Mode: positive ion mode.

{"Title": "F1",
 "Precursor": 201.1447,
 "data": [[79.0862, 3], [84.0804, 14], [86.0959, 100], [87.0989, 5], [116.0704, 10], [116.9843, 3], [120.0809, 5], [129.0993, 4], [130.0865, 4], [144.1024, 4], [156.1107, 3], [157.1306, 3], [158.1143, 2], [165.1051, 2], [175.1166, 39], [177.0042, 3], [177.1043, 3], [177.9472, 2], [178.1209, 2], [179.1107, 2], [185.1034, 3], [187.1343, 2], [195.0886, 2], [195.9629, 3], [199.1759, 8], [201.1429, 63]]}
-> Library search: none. No formula scored well. tR 103 s.

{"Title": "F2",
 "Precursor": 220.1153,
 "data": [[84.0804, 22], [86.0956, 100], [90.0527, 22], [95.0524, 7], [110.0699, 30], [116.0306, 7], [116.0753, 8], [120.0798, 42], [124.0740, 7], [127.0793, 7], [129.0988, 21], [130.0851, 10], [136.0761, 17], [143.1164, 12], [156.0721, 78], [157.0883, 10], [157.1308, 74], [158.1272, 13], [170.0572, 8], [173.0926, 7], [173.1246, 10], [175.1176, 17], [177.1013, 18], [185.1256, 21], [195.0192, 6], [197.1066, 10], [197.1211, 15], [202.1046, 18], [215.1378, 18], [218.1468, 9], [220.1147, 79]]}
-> Likely formula C9H17NO5 ([M+H]+, ion C9H18NO5+). tR 103 s.

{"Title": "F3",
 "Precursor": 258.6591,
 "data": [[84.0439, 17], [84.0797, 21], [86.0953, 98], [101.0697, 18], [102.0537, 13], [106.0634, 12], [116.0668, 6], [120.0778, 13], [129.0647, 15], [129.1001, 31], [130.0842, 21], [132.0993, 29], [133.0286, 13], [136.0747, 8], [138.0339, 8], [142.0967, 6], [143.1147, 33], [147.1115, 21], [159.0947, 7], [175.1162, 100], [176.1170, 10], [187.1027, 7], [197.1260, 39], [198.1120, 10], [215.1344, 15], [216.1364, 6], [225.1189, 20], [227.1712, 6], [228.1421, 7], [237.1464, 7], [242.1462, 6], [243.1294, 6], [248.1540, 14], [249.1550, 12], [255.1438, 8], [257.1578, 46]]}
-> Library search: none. No formula scored well. tR 104 s.

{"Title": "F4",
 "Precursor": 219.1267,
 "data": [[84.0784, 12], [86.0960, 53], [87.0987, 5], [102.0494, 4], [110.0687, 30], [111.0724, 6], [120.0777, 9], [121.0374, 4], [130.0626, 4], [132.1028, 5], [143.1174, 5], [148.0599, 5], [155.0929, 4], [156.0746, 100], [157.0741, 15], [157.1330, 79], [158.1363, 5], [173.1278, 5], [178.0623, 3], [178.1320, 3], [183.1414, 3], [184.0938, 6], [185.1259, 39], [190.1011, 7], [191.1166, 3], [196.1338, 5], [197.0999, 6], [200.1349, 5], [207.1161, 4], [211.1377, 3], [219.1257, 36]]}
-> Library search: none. No formula scored well. Fragments with one fitting formula: 86.0960 C5H12N+, 84.0784 C5H10N+. Often a marker: 86.0960 (leucine or isoleucine immonium); isomers are possible. tR 104 s.

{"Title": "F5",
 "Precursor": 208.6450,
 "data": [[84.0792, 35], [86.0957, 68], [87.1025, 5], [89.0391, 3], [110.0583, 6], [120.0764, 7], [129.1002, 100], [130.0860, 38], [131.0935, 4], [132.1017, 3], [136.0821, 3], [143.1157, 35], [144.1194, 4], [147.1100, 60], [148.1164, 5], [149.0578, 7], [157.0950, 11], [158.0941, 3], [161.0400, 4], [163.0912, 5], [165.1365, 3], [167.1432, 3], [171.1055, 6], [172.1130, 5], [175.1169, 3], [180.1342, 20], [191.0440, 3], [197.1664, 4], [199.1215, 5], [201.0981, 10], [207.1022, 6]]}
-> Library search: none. No formula scored well. tR 104 s.

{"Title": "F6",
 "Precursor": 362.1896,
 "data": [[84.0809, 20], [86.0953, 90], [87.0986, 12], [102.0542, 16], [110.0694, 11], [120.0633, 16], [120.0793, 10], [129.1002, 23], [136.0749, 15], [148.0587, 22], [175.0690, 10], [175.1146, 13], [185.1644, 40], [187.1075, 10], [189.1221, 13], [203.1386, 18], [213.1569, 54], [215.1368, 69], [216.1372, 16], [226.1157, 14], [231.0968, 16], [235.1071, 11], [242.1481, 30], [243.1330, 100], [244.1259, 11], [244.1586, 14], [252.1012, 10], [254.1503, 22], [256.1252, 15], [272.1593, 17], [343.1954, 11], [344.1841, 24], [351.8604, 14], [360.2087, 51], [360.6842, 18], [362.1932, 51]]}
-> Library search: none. Ranked ion formulas (unconfirmed): C15H28N3O7+ 0.11. Fragments with one fitting formula: 120.0633 C4H10NO3+, 102.0542 C4H8NO2+, 86.0953 C5H12N+, 84.0809 C5H10N+. Often a marker: 86.0953 (leucine or isoleucine immonium), 84.0809 (lysine or pipecolate immonium); isomers are possible. tR 105 s.

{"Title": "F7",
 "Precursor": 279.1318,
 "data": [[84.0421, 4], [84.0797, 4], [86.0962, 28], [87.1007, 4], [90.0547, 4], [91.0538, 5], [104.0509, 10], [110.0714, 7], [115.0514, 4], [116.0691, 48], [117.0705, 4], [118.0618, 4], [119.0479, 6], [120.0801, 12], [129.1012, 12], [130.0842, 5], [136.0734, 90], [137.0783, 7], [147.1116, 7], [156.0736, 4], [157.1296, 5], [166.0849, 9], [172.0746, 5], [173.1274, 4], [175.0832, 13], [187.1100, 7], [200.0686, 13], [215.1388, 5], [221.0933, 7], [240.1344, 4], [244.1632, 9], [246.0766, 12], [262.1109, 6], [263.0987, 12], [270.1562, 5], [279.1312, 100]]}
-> Tentatively tyrosyl-proline, NC(Cc1ccc(O)cc1)C(=O)N1CCCC1C(=O)O or a related isomer (C14H18N2O4, [M+H]+). Likely class: Carboxylic acids and derivatives. tR 105 s.
Candidates for C14H18N2O4 [M+H]+, with the chance of each: 0.66 tyrosyl-proline, NC(Cc1ccc(O)cc1)C(=O)N1CCCC1C(=O)O; 0.34 not listed

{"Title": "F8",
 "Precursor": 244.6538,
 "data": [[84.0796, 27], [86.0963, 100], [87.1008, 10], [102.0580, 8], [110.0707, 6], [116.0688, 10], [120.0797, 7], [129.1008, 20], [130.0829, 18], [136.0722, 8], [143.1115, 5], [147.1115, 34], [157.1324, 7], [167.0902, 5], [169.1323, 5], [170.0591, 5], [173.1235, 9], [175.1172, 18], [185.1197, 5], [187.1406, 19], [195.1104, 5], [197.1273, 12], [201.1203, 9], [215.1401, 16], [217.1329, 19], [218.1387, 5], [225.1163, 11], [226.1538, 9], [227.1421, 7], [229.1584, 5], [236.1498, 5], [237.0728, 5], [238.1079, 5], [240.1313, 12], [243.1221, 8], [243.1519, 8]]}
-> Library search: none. No formula scored well. tR 106 s.

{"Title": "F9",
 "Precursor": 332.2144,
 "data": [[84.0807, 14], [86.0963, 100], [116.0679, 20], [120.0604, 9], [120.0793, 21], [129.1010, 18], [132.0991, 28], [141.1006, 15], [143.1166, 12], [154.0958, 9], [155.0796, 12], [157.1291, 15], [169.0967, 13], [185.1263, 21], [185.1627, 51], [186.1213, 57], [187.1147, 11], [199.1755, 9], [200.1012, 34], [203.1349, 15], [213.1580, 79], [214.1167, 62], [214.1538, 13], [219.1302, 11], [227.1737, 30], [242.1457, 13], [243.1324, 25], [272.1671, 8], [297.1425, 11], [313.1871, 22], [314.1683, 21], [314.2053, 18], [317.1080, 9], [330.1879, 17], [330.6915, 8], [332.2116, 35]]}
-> Likely formula C15H29N3O5 ([M+H]+, ion C15H30N3O5+). Likely class: Polypeptides. This scan alone may not settle the call. tR 109 s.
Candidates for C15H29N3O5 [M+H]+, with the chance of each: 0.21 Ile-Val-Thr, CCC(C)C(N)C(=O)NC(C(=O)NC(C(=O)O)C(C)O)C(C)C; 0.17 Leu-Val-Thr, CC(C)CC(N)C(=O)NC(C(=O)NC(C(=O)O)C(C)O)C(C)C; 0.62 not listed

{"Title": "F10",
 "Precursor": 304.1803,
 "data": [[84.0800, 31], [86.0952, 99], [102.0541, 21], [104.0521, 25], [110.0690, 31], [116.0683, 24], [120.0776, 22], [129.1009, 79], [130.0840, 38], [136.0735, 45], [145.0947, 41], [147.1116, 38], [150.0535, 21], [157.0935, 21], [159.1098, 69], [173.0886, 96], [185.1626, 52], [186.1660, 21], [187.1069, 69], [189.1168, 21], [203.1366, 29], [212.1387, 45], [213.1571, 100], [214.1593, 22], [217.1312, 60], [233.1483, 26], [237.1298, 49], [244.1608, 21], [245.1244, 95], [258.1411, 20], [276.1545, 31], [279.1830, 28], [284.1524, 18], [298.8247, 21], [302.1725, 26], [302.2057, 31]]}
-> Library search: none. No formula scored well. Fragments with one fitting formula: 145.0947 C6H13N2O2+, 102.0541 C4H8NO2+, 86.0952 C5H12N+, 84.0800 C5H10N+. Often a marker: 86.0952 (leucine or isoleucine immonium), 84.0800 (lysine or pipecolate immonium); isomers are possible. tR 111 s.

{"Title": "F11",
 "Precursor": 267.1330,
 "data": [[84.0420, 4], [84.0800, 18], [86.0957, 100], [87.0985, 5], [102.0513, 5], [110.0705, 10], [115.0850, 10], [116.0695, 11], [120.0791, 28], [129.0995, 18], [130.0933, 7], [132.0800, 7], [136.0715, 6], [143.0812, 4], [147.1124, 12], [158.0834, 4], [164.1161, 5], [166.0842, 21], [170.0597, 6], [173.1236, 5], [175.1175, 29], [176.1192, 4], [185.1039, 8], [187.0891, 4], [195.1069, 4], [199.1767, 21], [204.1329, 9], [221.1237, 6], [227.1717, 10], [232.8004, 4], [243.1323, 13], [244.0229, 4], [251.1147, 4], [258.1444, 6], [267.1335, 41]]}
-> Tentatively H-Thr-Phe-OH, CC(O)C(N)C(=O)NC(Cc1ccccc1)C(=O)O or a related isomer (C13H18N2O4, [M+H]+). This scan alone may not settle the call. tR 111 s.
Candidates for C13H18N2O4 [M+H]+, with the chance of each: 0.34 H-Thr-Phe-OH, CC(O)C(N)C(=O)NC(Cc1ccccc1)C(=O)O; 0.03 2-(2-hydroxypropylcarbamoylamino)-3-phenylpropanoic acid, CC(O)CNC(=O)NC(Cc1ccccc1)C(=O)O; 0.63 not listed

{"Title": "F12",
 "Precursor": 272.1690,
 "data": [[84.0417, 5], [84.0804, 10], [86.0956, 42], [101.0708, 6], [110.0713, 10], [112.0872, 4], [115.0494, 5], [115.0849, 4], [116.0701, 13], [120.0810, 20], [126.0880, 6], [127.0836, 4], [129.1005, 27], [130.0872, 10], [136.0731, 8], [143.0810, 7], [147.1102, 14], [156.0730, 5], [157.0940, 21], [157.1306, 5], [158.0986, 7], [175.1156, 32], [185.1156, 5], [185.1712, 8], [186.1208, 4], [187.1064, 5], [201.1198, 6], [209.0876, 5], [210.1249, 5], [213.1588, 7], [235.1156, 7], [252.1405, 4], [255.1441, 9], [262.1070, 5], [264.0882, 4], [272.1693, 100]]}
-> Ion formula probably C11H22N5O3+. Likely class: Carboxylic acids and derivatives. tR 113 s.

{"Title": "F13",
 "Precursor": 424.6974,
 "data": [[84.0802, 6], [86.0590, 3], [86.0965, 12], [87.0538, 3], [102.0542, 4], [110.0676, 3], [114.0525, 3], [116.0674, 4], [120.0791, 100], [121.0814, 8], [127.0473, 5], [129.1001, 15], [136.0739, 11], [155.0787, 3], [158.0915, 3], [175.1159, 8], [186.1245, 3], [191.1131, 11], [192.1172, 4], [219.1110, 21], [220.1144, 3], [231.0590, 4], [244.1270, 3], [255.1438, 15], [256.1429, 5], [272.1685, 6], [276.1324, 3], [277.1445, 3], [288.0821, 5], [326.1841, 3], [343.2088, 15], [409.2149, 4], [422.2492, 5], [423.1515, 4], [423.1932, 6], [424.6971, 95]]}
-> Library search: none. No formula scored well. Fragments with one fitting formula: 86.0965 C5H12N+, 84.0802 C5H10N+. tR 115 s.

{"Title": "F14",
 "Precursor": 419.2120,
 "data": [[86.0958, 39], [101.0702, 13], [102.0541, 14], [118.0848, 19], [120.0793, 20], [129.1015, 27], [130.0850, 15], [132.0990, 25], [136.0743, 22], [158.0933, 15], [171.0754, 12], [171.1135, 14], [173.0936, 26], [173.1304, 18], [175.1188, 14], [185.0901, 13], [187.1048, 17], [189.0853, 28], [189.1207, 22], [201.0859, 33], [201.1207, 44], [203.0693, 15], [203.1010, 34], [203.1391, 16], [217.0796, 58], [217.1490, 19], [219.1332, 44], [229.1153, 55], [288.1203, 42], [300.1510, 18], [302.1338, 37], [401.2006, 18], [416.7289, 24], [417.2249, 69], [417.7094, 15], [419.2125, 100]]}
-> Likely formula C17H30N4O8 ([M+H]+, ion C17H31N4O8+). tR 116 s.

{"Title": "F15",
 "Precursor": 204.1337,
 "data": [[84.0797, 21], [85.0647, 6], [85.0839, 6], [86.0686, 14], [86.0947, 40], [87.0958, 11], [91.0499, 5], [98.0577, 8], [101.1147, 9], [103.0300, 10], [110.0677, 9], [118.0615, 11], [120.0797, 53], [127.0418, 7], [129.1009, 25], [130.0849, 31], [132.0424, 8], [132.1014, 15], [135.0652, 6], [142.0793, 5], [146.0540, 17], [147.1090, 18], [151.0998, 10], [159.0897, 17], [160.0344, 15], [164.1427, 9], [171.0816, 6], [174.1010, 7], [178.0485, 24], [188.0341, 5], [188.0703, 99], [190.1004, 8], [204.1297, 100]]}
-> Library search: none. No formula scored well. Losses from the precursor: C2H5NO2 to 129.1009. Fragments with one fitting formula: 164.1427 C11H18N+, 86.0947 C5H12N+, 84.0797 C5H10N+. Often a marker: 86.0947 (leucine or isoleucine immonium), 84.0797 (lysine or pipecolate immonium); isomers are possible. tR 116 s.

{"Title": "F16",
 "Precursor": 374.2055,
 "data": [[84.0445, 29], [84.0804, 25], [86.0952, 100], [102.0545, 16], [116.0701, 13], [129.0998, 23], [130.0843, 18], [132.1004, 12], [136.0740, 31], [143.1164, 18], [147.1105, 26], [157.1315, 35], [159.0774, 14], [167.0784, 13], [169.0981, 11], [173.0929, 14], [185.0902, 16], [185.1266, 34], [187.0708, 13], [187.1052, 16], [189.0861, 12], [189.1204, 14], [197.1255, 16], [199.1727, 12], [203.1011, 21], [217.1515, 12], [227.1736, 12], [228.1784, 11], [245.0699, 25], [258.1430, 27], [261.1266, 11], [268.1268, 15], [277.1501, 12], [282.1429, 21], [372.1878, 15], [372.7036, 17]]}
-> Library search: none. Ranked ion formulas (unconfirmed): C20H28N3O4+ 0.29. Fragments with one fitting formula: 147.1105 C6H15N2O2+, 102.0545 C4H8NO2+, 86.0952 C5H12N+, 84.0804 C5H10N+, 84.0445 C4H6NO+. Often a marker: 86.0952 (leucine or isoleucine immonium), 84.0804 (lysine or pipecolate immonium), 84.0445 (glutamate or glutamine fragment); isomers are possible. tR 117 s.

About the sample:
Species: Mus musculus
Instrument: maXis
Study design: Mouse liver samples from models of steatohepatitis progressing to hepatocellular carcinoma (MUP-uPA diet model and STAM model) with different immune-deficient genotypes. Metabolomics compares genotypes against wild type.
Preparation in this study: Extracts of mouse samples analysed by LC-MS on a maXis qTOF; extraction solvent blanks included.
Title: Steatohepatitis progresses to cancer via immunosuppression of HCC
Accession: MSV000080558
